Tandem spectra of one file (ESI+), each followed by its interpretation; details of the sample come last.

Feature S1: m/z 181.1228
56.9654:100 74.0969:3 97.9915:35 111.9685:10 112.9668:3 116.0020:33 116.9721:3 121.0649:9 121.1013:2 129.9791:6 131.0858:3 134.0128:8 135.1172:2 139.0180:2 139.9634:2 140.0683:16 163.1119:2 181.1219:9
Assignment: Tentative composition C11H17O2+. A better scan would help confirm this. Much of the strong signal is not assigned to this ion. RT 4.3 min.

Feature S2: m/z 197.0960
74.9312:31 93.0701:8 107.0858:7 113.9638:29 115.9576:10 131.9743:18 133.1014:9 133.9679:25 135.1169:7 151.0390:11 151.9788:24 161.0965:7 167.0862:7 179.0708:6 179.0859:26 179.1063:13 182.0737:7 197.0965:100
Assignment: Precursor loses H2O to 179.0859, CH2O to 167.0862. Low-mass fragments fit 135.1169 C10H15+, 133.1014 C10H13+, 107.0858 C8H11+. RT 4.5 min.

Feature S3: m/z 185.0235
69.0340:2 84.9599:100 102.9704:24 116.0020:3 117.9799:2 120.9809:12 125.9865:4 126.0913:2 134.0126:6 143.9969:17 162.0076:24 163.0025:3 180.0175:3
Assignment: Likely calcium adduct ion: CaC5H9N2O3+. Confidence 0.93. RT 4.4 min.

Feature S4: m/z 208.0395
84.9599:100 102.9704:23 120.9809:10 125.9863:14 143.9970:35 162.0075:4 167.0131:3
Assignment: Likely calcium adduct ion: CaC7H10N3O2+. Confidence 0.80. RT 4.3 min.

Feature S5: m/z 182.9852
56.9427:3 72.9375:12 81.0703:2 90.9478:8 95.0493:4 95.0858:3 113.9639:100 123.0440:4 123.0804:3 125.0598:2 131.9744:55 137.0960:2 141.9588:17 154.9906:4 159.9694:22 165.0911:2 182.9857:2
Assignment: Likely inorganic or metal-containing ion. Confidence 0.80. RT 4.4 min.

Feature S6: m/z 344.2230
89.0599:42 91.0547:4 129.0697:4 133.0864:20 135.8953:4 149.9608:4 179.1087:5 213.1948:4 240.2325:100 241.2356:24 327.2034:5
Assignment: Low-mass fragments fit 133.0864 C6H13O3+, 89.0599 C4H9O2+. Possible markers: 133.0864 (polyethylene glycol unit), 89.0599 (polyethylene glycol unit). RT 4.3 min.

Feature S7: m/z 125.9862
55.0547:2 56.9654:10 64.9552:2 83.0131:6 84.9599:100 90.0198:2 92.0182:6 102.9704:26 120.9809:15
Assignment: Likely calcium adduct ion: CaC3H4NO2+. Confidence 0.65. RT 4.5 min.

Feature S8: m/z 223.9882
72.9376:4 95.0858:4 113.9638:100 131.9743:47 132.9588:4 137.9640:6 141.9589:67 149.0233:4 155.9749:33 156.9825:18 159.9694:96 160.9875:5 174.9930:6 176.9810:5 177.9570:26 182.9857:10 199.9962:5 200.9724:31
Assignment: Likely inorganic or metal-containing ion. Confidence 0.80. RT 4.3 min.

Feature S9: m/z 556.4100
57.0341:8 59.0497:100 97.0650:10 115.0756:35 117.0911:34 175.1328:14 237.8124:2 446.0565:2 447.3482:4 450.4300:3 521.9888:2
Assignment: Low-mass fragments fit 117.0911 C6H13O2+, 115.0756 C6H11O2+, 97.0650 C6H9O+, 59.0497 C3H7O+, 57.0341 C3H5O+. Ranked ion formulas (unconfirmed): C33H54N3O4+ (score 0.36, explains 81%). RT 4.3 min.

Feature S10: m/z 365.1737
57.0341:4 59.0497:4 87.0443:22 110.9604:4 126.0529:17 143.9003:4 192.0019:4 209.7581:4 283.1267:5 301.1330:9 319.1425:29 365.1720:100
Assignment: Low-mass fragments fit 87.0443 C4H7O2+, 59.0497 C3H7O+, 57.0341 C3H5O+. RT 4.3 min.

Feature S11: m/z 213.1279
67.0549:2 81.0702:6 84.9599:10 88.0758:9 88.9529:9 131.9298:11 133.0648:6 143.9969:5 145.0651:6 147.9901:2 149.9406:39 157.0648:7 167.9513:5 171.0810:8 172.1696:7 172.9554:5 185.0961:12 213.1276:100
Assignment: Precursor loses C2H4 to 185.0961, C3H6 to 171.0810, C4H8 to 157.0648, C5H8 to 145.0651. Low-mass fragments fit 81.0702 C6H9+, 67.0549 C5H7+. RT 4.5 min.

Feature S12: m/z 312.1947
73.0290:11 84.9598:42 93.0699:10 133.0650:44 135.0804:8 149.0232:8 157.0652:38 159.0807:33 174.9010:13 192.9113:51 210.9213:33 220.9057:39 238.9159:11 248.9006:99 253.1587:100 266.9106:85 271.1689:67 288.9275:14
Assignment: Low-mass fragments fit 135.0804 C9H11O+, 93.0699 C7H9+, 73.0290 C3H5O2+. RT 4.5 min.

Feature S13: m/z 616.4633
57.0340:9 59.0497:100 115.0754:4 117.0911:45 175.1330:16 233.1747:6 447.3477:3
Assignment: [M+NH4]+ of C30H62O11, probably PPG (10), CC(O)COC(C)COC(C)COC(C)COC(C)COC(C)COC(C)COC(C)COC(C)COC(C)CO. Likely class: Organooxygen compounds. Confidence 0.81. RT 4.4 min.
Peak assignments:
- m/z 233.1747 C12H25O4+
- m/z 175.1330 C9H19O3+
- m/z 117.0911 C6H13O2+
- m/z 115.0754 C6H11O2+
- m/z 59.0497 C3H7O+
- m/z 57.0340 C3H5O+
Possible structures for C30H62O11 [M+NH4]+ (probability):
- PPG (10), CC(O)COC(C)COC(C)COC(C)COC(C)COC(C)COC(C)COC(C)COC(C)COC(C)CO: 0.81
- CC(O)COC(C)COC(C)COC(C)COC(C)COCC(C)OCC(C)OCC(C)OCC(C)OCC(C)O: 0.06
- other: 0.13

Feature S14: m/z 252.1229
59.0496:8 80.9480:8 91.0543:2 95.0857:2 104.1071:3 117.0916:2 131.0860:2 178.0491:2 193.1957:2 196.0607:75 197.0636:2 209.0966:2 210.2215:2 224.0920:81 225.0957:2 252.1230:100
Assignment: [M+H]+ of C13H17NO4, probably CCOC(=O)c1cc(C(=O)OCC)c(C)nc1C. Likely class: Pyridines and derivatives. Confidence 0.72. RT 4.4 min.
Peak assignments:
- m/z 252.1230 C13H18NO4+ (precursor)
- m/z 224.0920 C11H14NO4+ (loss of C2H4)
- m/z 196.0607 C9H10NO4+ (loss of C4H8)
- m/z 59.0496 C3H7O+
Possible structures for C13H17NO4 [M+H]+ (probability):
- CCOC(=O)c1cc(C(=O)OCC)c(C)nc1C: 0.72
- diethyl 2-ethylpyridine-3,5-dicarboxylate, CCOC(=O)c1cnc(CC)c(C(=O)OCC)c1: 0.08
- other: 0.20

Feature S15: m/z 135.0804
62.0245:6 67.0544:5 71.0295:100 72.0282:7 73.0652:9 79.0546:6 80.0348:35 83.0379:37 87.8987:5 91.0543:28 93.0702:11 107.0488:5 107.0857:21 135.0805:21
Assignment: Ion formula C9H11O+; adduct and structure open. Much of the strong signal is not assigned to this ion. RT 4.4 min.

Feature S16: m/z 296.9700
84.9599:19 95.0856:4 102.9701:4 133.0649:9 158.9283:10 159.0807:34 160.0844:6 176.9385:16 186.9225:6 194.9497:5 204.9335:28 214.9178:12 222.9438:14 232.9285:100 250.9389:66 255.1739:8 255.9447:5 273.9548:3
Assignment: Likely inorganic or metal-containing ion. Confidence 0.80. RT 4.3 min.

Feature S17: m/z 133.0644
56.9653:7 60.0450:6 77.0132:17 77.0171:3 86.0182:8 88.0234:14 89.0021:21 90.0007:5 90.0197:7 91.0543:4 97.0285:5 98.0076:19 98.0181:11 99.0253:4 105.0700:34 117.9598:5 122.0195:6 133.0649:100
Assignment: Ion formula C9H9O+; adduct and structure open. RT 4.4 min.

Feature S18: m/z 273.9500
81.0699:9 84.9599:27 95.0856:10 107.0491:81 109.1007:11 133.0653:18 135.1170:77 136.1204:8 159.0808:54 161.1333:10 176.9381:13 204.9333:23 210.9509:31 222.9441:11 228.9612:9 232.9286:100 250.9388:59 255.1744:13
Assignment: Likely inorganic or metal-containing ion. A better scan would help confirm this. Confidence 0.78. RT 4.3 min.

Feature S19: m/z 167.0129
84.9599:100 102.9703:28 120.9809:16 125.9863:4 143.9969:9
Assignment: Likely inorganic or metal-containing ion. Confidence 0.80. RT 4.4 min.

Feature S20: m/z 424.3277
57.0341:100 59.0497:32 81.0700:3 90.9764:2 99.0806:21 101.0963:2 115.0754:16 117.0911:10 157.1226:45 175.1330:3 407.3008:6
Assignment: [M+NH4]+ of C21H42O7; best candidate, uncertain: C=CCOCC(C)OCC(C)OCC(C)OCC(C)OCC(C)OCC(C)O. Likely class: Organooxygen compounds. Confidence 0.61. RT 4.5 min.
Peak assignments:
- m/z 407.3008 C21H43O7+ (loss of NH3)
- m/z 157.1226 C9H17O2+
- m/z 117.0911 C6H13O2+
- m/z 115.0754 C6H11O2+
- m/z 99.0806 C6H11O+
- m/z 59.0497 C3H7O+
- m/z 57.0341 C3H5O+
Possible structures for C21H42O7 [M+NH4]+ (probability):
- C=CCOCC(C)OCC(C)OCC(C)OCC(C)OCC(C)OCC(C)O: 0.61
- C=CCOC(C)COC(C)COC(C)COC(C)COC(C)COC(C)CO (in silico): 0.03
- other: 0.36

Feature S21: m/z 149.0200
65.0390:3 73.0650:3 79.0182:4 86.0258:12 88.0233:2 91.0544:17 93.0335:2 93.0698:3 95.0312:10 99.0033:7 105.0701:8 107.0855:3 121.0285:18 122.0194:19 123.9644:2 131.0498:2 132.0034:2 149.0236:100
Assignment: Low-mass fragments fit 93.0335 C6H5O+, 79.0182 C5H3O+, 65.0390 C5H5+. RT 4.4 min.

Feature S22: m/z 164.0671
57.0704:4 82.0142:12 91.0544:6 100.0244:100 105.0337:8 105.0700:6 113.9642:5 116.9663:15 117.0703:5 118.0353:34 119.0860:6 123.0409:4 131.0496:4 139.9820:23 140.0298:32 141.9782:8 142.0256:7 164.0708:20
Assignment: Low-mass fragments fit 119.0860 C9H11+, 117.0703 C9H9+, 105.0700 C8H9+, 91.0544 C7H7+. RT 4.4 min.

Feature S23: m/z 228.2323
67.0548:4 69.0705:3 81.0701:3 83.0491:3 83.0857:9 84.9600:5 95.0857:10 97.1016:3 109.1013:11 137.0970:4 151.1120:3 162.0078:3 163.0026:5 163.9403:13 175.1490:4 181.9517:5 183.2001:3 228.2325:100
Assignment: Ion formula C14H30NO+; adduct and structure open. Confidence 0.91. RT 4.4 min.
Peak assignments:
- m/z 228.2325 C14H30NO+ (precursor)
- m/z 109.1013 C8H13+
- m/z 97.1016 C7H13+
- m/z 95.0857 C7H11+
- m/z 83.0857 C6H11+
- m/z 83.0491 C5H7O+
- m/z 81.0701 C6H9+
- m/z 69.0705 C5H9+
- m/z 67.0548 C5H7+

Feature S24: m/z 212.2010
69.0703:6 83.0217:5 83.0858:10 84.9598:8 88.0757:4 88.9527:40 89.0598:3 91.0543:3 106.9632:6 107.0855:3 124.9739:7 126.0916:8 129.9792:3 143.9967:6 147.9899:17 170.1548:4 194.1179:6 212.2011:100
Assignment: Likely formula C13H25NO ([M+H]+, ion C13H26NO+). RT 4.6 min.

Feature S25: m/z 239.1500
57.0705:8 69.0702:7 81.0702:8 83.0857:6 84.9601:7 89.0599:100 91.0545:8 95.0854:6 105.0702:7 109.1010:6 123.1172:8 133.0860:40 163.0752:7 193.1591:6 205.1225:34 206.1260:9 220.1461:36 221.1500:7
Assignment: [M+H]+ of C10H22O6, probably pentaethylene glycol, OCCOCCOCCOCCOCCO. Likely class: Organooxygen compounds. Confidence 0.73. RT 4.4 min.
Peak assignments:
- m/z 133.0860 C6H13O3+
- m/z 123.1172 C9H15+
- m/z 109.1010 C8H13+
- m/z 105.0702 C8H9+
- m/z 95.0854 C7H11+
- m/z 91.0545 C7H7+
- m/z 89.0599 C4H9O2+
- m/z 83.0857 C6H11+
- m/z 81.0702 C6H9+
- m/z 69.0702 C5H9+
- m/z 57.0705 C4H9+
Possible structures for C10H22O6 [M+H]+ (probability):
- pentaethylene glycol, OCCOCCOCCOCCOCCO: 0.73
- other: 0.27

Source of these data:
Sample origin: Homo sapiens
Mass spectrometer: Q Exactive
Preparation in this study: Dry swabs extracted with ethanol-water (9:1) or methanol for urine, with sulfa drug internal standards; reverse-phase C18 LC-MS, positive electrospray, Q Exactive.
Run type: standard
Material: standard mix of compounds
Method: C18 positive ESI, Q Exactive
Dataset: Amerindians UrbanizationGradient
Keywords: feces, urine, skin, urban
MassIVE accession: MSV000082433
